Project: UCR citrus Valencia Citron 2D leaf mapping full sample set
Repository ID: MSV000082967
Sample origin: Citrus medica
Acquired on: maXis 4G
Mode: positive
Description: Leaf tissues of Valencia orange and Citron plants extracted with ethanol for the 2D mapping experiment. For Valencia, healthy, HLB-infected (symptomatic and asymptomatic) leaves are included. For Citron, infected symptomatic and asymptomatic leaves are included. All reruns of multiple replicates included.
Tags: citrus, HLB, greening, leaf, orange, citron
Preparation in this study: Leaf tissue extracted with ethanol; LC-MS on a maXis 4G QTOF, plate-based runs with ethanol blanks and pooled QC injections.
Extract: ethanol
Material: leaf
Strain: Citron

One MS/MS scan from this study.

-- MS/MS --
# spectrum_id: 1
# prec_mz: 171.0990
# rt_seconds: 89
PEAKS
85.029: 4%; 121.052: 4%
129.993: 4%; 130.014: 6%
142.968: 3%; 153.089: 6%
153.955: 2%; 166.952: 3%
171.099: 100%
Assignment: Composition C7H16NaO3+; not identified further. This ion alone may not settle the call.
